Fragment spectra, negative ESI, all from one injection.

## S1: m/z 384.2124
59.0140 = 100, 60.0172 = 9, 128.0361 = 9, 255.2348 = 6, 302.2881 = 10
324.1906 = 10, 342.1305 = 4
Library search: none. Formula: undetermined. The spectrum may be mixed. Elutes at 14.1 min. Collision energy 40.

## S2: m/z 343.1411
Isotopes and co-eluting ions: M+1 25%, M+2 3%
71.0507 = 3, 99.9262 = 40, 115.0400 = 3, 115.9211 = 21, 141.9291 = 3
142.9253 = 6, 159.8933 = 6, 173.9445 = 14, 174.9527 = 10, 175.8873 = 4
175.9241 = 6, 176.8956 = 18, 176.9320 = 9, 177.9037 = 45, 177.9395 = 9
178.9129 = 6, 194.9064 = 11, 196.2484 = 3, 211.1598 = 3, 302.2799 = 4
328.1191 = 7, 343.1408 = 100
Reads as metal adduct ion. (p = 0.76). Elutes at 14.0 min. Collision energy 40.

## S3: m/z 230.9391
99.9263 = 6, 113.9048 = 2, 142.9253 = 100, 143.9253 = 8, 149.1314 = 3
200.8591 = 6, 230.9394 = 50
Reads as inorganic or metal-containing ion. (p = 0.80). Elutes at 14.1 min. Collision energy 40.

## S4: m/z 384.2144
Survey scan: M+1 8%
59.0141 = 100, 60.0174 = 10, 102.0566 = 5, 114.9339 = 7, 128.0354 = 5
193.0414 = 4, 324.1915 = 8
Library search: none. Formula candidates: C18H30N3O6- (score 0.18, explains 65%). Elutes at 14.1 min. Collision energy 40.

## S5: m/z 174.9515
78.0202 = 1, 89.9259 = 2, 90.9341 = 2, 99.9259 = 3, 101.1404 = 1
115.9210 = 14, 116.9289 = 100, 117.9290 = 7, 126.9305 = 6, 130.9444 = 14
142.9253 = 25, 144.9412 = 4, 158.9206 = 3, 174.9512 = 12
Reads as inorganic or metal-containing ion. (p = 0.80). Elutes at 14.1 min. Collision energy 40.

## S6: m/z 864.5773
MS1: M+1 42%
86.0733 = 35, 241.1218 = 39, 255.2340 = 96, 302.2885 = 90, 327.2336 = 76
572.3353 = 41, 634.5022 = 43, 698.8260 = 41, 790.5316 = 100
Composition C48H83NO10P-; not identified further. Class: Glycerophospholipids. (p = 0.94). Elutes at 14.1 min. Collision energy 40.
Peak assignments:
- m/z 634.5022 C45H64NO-
- m/z 572.3353 C29H51NO8P-
- m/z 327.2336 C22H31O2-
- m/z 255.2340 C16H31O2-
- m/z 241.1218 C9H22O5P-

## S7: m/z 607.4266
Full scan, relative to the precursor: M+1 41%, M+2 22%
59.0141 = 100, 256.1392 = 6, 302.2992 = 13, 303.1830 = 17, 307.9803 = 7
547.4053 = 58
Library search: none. Formula candidates: C32H65O6P2- (score 0.34, explains 100%). Mass differences fit C2H4O2 to 547.4053. Elutes at 14.1 min. Collision energy 40.

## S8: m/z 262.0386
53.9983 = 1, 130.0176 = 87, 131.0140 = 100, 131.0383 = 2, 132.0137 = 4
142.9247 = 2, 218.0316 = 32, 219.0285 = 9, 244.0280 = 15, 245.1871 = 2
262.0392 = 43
Reads as metal adduct ion. (p = 0.60). Elutes at 14.1 min. Collision energy 40.

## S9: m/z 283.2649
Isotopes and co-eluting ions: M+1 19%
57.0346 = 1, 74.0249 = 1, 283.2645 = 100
Likely formula C18H36O2 ([M-H]-, ion C18H35O2-). A better scan would help confirm this. (p = 0.72). Elutes at 14.0 min. Collision energy 40.
Peak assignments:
- m/z 283.2645 C18H35O2- precursor
- m/z 57.0346 C3H5O-
Possible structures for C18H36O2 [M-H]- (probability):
- Palmityl acetate, CCCCCCCCCCCCCCCCOC(C)=O, p=28%
- 13-methylpentadecyl acetate, CCC(C)CCCCCCCCCCCCOC(C)=O, p=3%
- something else, p=69%

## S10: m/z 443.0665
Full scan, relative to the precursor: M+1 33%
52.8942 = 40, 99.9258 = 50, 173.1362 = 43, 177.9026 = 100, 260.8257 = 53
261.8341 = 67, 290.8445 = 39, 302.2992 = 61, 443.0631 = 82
Reads as inorganic or metal-containing ion. (p = 0.65). Elutes at 14.0 min. Collision energy 40.

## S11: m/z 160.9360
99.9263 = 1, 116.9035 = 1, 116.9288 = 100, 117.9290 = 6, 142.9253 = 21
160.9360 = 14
Reads as inorganic or metal-containing ion. (p = 0.80). Elutes at 14.0 min. Collision energy 40.

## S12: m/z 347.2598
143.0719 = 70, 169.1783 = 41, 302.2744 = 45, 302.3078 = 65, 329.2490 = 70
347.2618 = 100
Tentatively the lipid FA 22:4;O (C22H36O3, [M-H]-). Elutes at 14.1 min. Collision energy 40.

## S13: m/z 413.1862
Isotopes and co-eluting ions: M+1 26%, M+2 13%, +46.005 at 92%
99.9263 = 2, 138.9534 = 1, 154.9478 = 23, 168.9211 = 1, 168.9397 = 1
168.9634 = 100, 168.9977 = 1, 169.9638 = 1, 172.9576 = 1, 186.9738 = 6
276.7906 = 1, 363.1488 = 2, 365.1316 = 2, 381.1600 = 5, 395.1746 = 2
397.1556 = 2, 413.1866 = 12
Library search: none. Formula candidates: C17H33O9S- (score 0.22, explains 52%). Elutes at 14.1 min. Collision energy 40.

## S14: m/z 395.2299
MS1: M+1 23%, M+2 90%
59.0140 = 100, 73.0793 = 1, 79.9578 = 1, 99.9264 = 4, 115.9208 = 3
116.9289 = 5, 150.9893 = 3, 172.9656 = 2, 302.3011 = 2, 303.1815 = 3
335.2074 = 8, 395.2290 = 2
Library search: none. Formula candidates: C18H35O9- (score 0.75, explains 60%). Assuming C18H35O9-: assigned ions: 335.2074 C16H31O7-, 59.0140 C2H3O2-. Elutes at 14.1 min. Collision energy 40.

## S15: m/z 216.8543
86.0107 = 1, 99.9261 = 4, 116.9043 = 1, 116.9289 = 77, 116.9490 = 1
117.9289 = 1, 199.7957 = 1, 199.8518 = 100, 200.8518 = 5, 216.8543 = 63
Reads as inorganic or metal-containing ion. (p = 0.80). Elutes at 14.1 min. Collision energy 40.

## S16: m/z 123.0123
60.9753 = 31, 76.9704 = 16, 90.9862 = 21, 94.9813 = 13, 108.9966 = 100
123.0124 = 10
Tentative composition C3H7O3S-. (p = 0.63). Elutes at 14.0 min. Collision energy 40.
Peak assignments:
- m/z 123.0124 C3H7O3S- precursor
- m/z 108.9966 C2H5O3S-
- m/z 94.9813 CH3O3S-
- m/z 90.9862 C2H3O2S-
- m/z 76.9704 CHO2S-
- m/z 60.9753 CHOS-

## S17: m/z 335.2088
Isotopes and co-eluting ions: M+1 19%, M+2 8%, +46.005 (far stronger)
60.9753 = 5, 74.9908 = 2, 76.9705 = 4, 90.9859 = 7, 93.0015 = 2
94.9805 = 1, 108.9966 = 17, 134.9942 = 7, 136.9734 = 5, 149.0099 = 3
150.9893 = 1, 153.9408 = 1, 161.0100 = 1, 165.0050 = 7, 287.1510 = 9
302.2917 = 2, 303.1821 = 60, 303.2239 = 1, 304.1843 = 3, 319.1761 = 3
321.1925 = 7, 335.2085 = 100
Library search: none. Formula candidates: C16H31O7- (score 0.83, explains 59%). The first would be C16H32O7 as [M-H]-. Assuming C16H31O7-: fragments: 321.1925 C15H29O7-, 319.1761 C15H27O7-, 303.1821 C15H27O6-, 287.1510 C14H23O6-, 165.0050 C4H5O7-, 149.0099 C4H5O6-, 136.9734 C2HO7-, 134.9942 C3H3O6-. Mass differences fit CH4O to 303.1821. Elutes at 14.0 min. Collision energy 40.

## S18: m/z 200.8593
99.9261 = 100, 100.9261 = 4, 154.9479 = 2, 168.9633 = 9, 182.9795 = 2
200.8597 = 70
Reads as inorganic or metal-containing ion. (p = 0.80). Elutes at 14.1 min. Collision energy 40.

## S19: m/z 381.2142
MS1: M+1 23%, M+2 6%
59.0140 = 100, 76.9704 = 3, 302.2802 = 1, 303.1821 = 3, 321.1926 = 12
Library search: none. Formula candidates: C17H33O9- (score 0.89, explains 84%). Assuming C17H33O9-: fragments: 321.1926 C15H29O7-, 59.0140 C2H3O2-. Mass differences fit C2H4O2 to 321.1926. Elutes at 14.1 min. Collision energy 40.

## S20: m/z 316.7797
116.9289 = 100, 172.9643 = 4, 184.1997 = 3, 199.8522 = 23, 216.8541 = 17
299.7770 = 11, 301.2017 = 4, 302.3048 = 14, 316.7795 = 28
Reads as inorganic or metal-containing ion. (p = 0.80). Elutes at 14.1 min. Collision energy 40.

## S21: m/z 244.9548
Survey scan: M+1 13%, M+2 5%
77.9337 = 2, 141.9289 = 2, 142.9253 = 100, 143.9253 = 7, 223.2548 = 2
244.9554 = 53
Reads as inorganic or metal-containing ion. A better scan would help confirm this. (p = 0.78). Elutes at 14.1 min. Collision energy 40.

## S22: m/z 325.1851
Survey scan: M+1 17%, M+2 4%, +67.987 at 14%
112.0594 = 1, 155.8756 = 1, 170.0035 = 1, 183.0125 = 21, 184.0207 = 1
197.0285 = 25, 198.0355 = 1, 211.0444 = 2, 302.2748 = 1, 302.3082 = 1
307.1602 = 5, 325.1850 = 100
Tentatively 4-dodecan-6-ylbenzenesulfonic acid, CCCCCCC(CCCCC)c1ccc(S(=O)(=O)O)cc1 or a related isomer (C18H30O3S, [M-H]-). Class: Benzene and substituted derivatives. (p = 0.52). Elutes at 14.1 min. Collision energy 40.
Peak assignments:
- m/z 325.1850 C18H29O3S- precursor
- m/z 211.0444 C10H11O3S-
- m/z 197.0285 C9H9O3S-
- m/z 183.0125 C8H7O3S-
Possible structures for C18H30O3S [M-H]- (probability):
- 4-dodecan-3-ylbenzenesulfonic acid, CCCCCCCCCC(CC)c1ccc(S(=O)(=O)O)cc1, p=30%
- 4-dodecan-2-ylbenzenesulfonic acid, CCCCCCCCCCC(C)c1ccc(S(=O)(=O)O)cc1, p=9%
- 4-dodecan-6-ylbenzenesulfonic acid, CCCCCCC(CCCCC)c1ccc(S(=O)(=O)O)cc1, p=3%
- 4-(4,6,8-trimethylnonan-3-yl)benzenesulfonic acid, CCC(c1ccc(S(=O)(=O)O)cc1)C(C)CC(C)CC(C)C, p=3%
- something else, p=55%

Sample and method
Organism or sample type: Mus musculus
Acquired on: Thermo Q Exactive HF hybrid Orbitrap
Sample: genotype: Shank3b knockout; material: anterior cingulate cortex; chromatography: Reversed phase; Thermo Hypersil GOLD aQ (100 x 2.1mm,1.9um); treatment: KO
Dataset: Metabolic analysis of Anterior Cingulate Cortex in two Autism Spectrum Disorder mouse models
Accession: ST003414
